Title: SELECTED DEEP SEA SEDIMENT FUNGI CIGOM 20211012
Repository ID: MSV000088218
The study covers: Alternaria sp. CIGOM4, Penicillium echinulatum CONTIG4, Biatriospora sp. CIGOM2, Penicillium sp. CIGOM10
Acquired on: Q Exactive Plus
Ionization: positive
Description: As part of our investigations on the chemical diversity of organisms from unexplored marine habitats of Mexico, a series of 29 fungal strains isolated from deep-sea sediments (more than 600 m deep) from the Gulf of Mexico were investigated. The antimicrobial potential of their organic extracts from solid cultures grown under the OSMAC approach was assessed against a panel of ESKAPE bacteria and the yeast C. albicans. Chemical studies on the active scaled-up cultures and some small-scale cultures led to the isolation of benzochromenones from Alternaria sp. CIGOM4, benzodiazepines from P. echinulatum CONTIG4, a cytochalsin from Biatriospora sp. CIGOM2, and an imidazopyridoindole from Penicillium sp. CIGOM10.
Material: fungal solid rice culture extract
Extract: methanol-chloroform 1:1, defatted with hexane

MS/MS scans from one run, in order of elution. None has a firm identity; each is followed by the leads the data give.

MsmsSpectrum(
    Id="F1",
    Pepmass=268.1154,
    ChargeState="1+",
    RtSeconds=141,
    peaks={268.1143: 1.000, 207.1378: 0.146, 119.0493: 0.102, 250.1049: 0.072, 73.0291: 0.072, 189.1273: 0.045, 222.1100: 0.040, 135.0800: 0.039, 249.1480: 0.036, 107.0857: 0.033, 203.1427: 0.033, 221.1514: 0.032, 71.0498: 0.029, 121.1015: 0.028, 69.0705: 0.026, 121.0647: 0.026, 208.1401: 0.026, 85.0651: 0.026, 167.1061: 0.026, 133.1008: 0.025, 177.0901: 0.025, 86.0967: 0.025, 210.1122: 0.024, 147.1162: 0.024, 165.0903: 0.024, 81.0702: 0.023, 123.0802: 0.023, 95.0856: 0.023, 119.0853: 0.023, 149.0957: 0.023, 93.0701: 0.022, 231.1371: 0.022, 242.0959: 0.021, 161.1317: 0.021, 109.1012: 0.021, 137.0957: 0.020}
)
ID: Neutral losses: H2O to 250.1049, CH2O2 to 222.1100. By mass alone: 109.1012 C8H13+, 107.0857 C8H11+, 95.0856 C7H11+, 93.0701 C7H9+, 86.0967 C5H12N+, 85.0651 C5H9O+, 81.0702 C6H9+, 69.0705 C5H9+.

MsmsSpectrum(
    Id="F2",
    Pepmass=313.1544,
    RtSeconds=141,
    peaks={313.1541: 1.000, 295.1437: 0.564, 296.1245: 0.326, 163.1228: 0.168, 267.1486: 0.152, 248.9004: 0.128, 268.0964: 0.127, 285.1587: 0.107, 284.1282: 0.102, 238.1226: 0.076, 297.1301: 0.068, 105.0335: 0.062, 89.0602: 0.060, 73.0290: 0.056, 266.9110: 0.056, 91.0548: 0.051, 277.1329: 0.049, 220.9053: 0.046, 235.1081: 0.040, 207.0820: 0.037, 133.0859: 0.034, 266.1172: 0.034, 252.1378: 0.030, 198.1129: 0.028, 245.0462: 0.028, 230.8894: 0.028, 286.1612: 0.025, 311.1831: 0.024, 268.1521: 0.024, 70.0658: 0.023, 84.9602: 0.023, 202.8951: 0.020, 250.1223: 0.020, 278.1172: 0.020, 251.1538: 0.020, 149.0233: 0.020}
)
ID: Ion C18H21N2O3+, likely [M+H]+ of C18H20N2O3; structure open.

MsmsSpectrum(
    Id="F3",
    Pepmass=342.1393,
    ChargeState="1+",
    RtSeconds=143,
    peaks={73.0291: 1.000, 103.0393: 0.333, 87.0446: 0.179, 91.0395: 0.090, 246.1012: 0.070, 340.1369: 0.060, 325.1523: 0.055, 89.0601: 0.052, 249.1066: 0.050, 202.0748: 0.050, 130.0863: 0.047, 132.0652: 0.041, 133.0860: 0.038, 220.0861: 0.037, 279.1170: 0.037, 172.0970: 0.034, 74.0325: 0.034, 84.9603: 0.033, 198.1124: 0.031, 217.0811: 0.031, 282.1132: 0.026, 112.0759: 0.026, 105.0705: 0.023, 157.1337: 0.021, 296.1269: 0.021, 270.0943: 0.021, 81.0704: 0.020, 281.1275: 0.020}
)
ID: Best ion formula, uncertain: C12H24NO10+. This spectrum alone may not be enough to confirm it. Estimated probability 0.57.
Peak assignments: 73.0291: C3H5O2+ | 87.0446: C4H7O2+ | 89.0601: C4H9O2+ | 91.0395: C3H7O3+ | 103.0393: C4H7O3+

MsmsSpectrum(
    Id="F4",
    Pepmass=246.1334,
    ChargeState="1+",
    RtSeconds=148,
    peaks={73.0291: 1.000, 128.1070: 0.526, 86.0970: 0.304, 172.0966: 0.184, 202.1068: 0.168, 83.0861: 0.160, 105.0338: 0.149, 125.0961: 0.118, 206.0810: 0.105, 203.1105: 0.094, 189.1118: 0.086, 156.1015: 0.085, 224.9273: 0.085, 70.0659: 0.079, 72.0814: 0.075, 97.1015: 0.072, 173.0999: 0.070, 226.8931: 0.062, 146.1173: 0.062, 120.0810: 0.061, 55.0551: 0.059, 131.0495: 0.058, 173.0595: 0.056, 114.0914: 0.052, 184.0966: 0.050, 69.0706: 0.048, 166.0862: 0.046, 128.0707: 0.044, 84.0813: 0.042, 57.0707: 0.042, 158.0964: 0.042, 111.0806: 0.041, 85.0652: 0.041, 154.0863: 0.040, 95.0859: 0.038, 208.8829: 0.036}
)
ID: Ion C11H20NO5+, likely [M+H]+ of C11H19NO5; structure open. Estimated probability 0.74.
Peak assignments: 55.0551: C4H7+ | 57.0707: C4H9+ | 69.0706: C5H9+ | 70.0659: C4H8N+ | 72.0814: C4H10N+ | 73.0291: C3H5O2+ | 83.0861: C6H11+ | 84.0813: C5H10N+ | 85.0652: C5H9O+ | 86.0970: C5H12N+ | 97.1015: C7H13+ | 105.0338: C7H5O+ | 111.0806: C7H11O+ | 114.0914: C6H12NO+ | 120.0810: C8H10N+ | 125.0961: C8H13O+ | 128.0707: C6H10NO2+ | 128.1070: C7H14NO+ | 131.0495: C9H7O+ | 146.1173: C7H16NO2+ | 156.1015: C8H14NO2+ loss of C3H6O3 | 166.0862: C9H12NO2+ loss of C2H8O3 | 172.0966: C8H14NO3+ loss of C3H6O2 | 184.0966: C9H14NO3+ loss of C2H6O2 | 189.1118: C9H17O4+ loss of C2H3NO

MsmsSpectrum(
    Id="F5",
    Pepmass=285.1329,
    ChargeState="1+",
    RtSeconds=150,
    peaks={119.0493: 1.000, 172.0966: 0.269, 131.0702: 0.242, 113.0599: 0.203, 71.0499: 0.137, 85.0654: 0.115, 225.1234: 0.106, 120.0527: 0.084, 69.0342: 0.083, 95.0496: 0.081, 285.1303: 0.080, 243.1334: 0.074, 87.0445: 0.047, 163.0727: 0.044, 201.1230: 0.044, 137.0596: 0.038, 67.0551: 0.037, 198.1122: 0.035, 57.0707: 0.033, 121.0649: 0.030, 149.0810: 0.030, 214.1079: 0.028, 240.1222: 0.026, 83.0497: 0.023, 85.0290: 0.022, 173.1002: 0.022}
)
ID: Ranked ion formulas (unconfirmed): C14H21O6+ (52% of fragment height). If right, neutral C14H20O6, [M+H]+. Assuming C14H21O6+: fragments: 131.0702 C6H11O3+, 119.0493 C8H7O+, 113.0599 C6H9O2+, 95.0496 C6H7O+, 87.0445 C4H7O2+, 85.0654 C5H9O+, 71.0499 C4H7O+, 69.0342 C4H5O+.

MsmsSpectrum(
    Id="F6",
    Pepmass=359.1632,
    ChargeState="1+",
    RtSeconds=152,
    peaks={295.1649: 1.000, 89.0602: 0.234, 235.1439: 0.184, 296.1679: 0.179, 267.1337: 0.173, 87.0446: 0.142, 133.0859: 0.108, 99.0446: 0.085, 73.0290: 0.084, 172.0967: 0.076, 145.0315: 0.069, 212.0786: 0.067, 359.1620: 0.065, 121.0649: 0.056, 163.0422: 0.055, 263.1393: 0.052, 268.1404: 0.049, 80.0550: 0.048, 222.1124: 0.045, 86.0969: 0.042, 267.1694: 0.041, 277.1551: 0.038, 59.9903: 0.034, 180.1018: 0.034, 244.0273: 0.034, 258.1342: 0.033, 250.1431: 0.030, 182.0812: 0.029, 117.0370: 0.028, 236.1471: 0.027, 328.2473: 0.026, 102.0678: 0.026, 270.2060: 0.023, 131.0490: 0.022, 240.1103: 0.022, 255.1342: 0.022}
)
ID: By mass alone: 133.0859 C6H13O3+, 121.0649 C8H9O+, 99.0446 C5H7O2+, 89.0602 C4H9O2+, 87.0446 C4H7O2+, 73.0290 C3H5O2+.

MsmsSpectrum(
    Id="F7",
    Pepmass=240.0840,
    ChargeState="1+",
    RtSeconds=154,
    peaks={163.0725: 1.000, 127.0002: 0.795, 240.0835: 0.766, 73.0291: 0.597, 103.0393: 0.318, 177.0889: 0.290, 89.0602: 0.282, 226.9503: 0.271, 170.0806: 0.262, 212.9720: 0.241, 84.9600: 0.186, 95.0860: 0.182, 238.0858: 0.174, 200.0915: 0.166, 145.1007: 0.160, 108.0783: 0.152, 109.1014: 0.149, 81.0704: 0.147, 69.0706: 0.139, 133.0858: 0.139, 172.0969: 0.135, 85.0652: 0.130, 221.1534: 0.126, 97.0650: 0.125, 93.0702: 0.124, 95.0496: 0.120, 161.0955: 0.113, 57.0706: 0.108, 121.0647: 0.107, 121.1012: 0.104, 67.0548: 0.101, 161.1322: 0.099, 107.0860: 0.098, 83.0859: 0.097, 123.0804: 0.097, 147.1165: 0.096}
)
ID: Ion C9H15NNaO5+, likely [M+Na]+ of C9H15NO5; structure open. Likely class: Carboxylic acids and derivatives. This scan alone may not settle the call. Estimated probability 0.92.
Ranked candidates for C9H15NO5 [M+Na]+: CC(C)CC(NC(=O)C(=O)CO)C(=O)O (in silico), p=0.06 | CCC(C)C(NC(=O)C(=O)CO)C(=O)O (in silico), p=0.04 | none of these, p=0.90
Peak assignments: 57.0706: C4H9+ | 67.0548: C5H7+ | 69.0706: C5H9+ | 73.0291: C3H5O2+ | 81.0704: C6H9+ | 83.0859: C6H11+ | 85.0652: C5H9O+ | 89.0602: C4H9O2+ | 93.0702: C7H9+ | 95.0496: C6H7O+ | 95.0860: C7H11+ | 97.0650: C6H9O+ | 103.0393: C4H7O3+ | 107.0860: C8H11+ | 108.0783: C5H11NNa+ | 109.1014: C8H13+ | 121.0647: C8H9O+ | 123.0804: C8H11O+ | 127.0002: C3H4NaO4+ | 133.0858: C6H13O3+ | 163.0725: C8H12NaO2+ loss of CH3NO3 | 170.0806: C8H12NO3+ loss of CH3NaO2 | 172.0969: C8H14NO3+ loss of CHNaO2 | 200.0915: C9H14NO4+ loss of HNaO | 240.0835: precursor

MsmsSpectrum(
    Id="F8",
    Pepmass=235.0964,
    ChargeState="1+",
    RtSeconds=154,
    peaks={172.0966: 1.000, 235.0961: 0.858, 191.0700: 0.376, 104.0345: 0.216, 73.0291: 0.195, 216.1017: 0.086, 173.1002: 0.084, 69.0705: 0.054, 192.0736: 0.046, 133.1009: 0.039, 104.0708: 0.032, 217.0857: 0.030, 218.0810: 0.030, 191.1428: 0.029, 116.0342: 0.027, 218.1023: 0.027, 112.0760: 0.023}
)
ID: Best ion formula, uncertain: C13H15O4+.

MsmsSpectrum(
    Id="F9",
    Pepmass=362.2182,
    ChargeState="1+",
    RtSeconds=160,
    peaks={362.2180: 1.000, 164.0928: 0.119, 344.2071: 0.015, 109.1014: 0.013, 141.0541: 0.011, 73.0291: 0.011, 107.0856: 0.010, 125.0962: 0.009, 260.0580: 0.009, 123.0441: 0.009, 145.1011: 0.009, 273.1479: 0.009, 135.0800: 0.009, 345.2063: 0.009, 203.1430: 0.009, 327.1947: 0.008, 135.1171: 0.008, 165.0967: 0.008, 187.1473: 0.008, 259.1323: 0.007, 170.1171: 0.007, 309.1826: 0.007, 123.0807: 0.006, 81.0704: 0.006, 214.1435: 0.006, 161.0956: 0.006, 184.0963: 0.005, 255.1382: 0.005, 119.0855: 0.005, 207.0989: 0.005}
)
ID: By mass alone: 145.1011 C11H13+, 135.1171 C10H15+, 125.0962 C8H13O+, 123.0807 C8H11O+, 123.0441 C7H7O2+, 109.1014 C8H13+, 107.0856 C8H11+, 81.0704 C6H9+.

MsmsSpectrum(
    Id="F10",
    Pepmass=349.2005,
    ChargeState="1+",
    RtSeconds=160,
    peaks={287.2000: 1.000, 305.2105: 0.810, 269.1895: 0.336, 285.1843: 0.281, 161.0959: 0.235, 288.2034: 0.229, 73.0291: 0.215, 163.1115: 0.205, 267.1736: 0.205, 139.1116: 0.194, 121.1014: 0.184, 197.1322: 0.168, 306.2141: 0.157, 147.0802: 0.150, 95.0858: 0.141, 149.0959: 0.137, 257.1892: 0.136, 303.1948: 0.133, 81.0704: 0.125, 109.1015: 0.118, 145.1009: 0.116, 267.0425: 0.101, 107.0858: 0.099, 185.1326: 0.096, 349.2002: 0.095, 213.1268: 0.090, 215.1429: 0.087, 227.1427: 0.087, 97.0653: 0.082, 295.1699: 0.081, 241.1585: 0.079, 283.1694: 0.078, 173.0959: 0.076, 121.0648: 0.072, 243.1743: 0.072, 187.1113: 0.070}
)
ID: Ion C20H29O5+, likely [M+H]+ of C20H28O5; structure open.

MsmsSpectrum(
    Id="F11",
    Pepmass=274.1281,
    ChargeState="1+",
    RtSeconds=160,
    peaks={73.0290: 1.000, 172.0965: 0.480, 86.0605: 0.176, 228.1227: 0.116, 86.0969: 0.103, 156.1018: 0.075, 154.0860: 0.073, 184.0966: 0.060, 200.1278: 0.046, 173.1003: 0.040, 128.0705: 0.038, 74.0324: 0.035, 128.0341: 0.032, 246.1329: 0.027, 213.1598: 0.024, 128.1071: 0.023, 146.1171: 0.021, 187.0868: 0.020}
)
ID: Best ion formula, uncertain: C12H20NO6+. Estimated probability 0.53.
Ranked candidates for C12H19NO6 [M+H]+: CCOC(=O)C1OC1C(=O)NC(C(=O)O)C(C)CC, p=0.11 | none of these, p=0.89
Peak assignments: 73.0290: C3H5O2+ | 86.0605: C4H8NO+ | 86.0969: C5H12N+ | 154.0860: C8H12NO2+ | 156.1018: C8H14NO2+ | 172.0965: C8H14NO3+ | 184.0966: C9H14NO3+ loss of C3H6O3 | 200.1278: C10H18NO3+ loss of C2H2O3 | 228.1227: C11H18NO4+ loss of CH2O2

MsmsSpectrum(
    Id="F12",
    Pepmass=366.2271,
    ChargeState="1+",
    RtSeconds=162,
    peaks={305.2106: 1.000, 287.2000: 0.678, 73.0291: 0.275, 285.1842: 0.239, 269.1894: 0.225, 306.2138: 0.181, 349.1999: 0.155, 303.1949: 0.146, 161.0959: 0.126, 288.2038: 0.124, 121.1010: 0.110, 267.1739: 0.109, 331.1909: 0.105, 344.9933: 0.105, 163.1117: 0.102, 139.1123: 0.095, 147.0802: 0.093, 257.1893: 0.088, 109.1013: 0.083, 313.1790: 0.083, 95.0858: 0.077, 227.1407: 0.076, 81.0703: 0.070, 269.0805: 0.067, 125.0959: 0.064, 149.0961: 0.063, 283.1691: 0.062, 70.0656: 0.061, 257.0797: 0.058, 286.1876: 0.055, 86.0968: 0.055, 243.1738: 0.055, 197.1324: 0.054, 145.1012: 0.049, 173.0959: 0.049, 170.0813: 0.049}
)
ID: Ion C20H32NO5+, likely [M+NH4]+ of C20H28O5; structure open.

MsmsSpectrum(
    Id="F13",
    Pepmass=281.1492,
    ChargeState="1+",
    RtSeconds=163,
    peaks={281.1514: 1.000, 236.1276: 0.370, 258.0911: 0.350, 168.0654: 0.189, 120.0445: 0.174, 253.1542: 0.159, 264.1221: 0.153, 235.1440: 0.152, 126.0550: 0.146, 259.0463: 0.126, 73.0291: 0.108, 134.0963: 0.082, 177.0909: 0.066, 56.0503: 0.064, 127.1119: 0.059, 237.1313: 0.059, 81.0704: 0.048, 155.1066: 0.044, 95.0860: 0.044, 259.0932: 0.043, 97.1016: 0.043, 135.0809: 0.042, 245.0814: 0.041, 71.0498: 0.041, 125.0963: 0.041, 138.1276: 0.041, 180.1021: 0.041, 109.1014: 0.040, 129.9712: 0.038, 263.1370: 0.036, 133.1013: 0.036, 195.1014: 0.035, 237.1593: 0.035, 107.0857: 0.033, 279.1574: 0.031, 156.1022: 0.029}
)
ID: Ion C14H21N2O4+, likely [M+H]+ of C14H20N2O4; structure open. Estimated probability 0.78.
Peak assignments: 56.0503: C3H6N+ | 71.0498: C4H7O+ | 73.0291: C3H5O2+ | 81.0704: C6H9+ | 95.0860: C7H11+ | 97.1016: C7H13+ | 107.0857: C8H11+ | 109.1014: C8H13+ | 120.0445: C7H6NO+ | 125.0963: C8H13O+ | 126.0550: C6H8NO2+ | 127.1119: C8H15O+ | 133.1013: C10H13+ | 134.0963: C9H12N+ | 135.0809: C9H11O+ | 138.1276: C9H16N+ | 155.1066: C9H15O2+ | 156.1022: C8H14NO2+ | 168.0654: C8H10NO3+ | 177.0909: C11H13O2+ | 180.1021: C10H14NO2+ | 195.1014: C11H15O3+ loss of C3H6N2O | 235.1440: C13H19N2O2+ loss of CH2O2 | 281.1514: precursor

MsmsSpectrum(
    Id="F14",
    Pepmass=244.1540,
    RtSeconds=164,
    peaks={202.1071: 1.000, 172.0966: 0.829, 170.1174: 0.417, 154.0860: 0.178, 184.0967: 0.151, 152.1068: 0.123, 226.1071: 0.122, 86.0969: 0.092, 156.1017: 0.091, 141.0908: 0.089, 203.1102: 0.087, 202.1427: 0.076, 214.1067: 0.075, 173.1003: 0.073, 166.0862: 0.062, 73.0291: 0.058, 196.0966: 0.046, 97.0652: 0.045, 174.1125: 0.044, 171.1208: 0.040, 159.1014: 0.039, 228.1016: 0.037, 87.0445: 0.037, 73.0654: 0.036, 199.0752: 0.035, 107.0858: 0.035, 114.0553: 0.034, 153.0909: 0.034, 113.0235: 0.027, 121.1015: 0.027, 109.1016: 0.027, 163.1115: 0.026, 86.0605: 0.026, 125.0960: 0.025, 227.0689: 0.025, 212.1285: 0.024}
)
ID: Best ion formula, uncertain: C12H22NO4+. Estimated probability 0.68.
Peak assignments: 73.0291: C3H5O2+ | 86.0969: C5H12N+ | 97.0652: C6H9O+ | 141.0908: C8H13O2+ | 152.1068: C9H14NO+ loss of C3H8O3 | 154.0860: C8H12NO2+ loss of C4H10O2 | 156.1017: C8H14NO2+ loss of C4H8O2 | 166.0862: C9H12NO2+ loss of C3H10O2 | 170.1174: C9H16NO2+ loss of C3H6O2 | 172.0966: C8H14NO3+ loss of C4H8O | 174.1125: C8H16NO3+ loss of C4H6O | 184.0967: C9H14NO3+ loss of C3H8O | 196.0966: C10H14NO3+ loss of C2H8O | 202.1071: C9H16NO4+ loss of C3H6

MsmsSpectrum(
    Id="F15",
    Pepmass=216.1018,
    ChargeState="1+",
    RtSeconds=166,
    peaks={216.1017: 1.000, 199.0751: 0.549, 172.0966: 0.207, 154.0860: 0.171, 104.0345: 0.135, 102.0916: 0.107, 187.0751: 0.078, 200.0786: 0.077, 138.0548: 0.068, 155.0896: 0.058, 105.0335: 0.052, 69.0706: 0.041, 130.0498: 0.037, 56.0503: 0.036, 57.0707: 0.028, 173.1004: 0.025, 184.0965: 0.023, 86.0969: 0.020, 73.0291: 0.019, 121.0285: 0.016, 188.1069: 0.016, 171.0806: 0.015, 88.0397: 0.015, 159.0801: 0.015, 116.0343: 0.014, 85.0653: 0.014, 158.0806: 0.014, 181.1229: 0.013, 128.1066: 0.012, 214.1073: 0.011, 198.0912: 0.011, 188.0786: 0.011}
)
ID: The ion is C13H14NO2+.

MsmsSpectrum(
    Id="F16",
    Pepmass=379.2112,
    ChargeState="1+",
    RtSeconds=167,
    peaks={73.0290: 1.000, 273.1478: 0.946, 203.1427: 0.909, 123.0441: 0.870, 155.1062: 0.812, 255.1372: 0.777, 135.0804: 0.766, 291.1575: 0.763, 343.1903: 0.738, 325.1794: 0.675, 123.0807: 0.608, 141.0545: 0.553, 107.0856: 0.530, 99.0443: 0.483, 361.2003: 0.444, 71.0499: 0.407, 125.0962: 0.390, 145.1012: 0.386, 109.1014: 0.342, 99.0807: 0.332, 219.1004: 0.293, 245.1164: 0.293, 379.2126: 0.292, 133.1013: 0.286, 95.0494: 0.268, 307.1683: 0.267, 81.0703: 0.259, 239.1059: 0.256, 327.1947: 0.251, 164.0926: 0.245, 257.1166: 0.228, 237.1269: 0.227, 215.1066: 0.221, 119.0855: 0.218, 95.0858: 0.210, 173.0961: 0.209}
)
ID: Ion C21H31O6+, likely [M+H]+ of C21H30O6; structure open. Estimated probability 0.82.
Peak assignments: 71.0499: C4H7O+ | 73.0290: C3H5O2+ | 81.0703: C6H9+ | 95.0494: C6H7O+ | 95.0858: C7H11+ | 99.0443: C5H7O2+ | 99.0807: C6H11O+ | 107.0856: C8H11+ | 109.1014: C8H13+ | 119.0855: C9H11+ | 123.0441: C7H7O2+ | 123.0807: C8H11O+ | 125.0962: C8H13O+ | 133.1013: C10H13+ | 135.0804: C9H11O+ | 141.0545: C7H9O3+ | 145.1012: C11H13+ | 155.1062: C9H15O2+ | 173.0961: C12H13O+ | 203.1427: C14H19O+ | 215.1066: C14H15O2+ | 343.1903: C21H27O4+ loss of 2 H2O | 379.2126: precursor
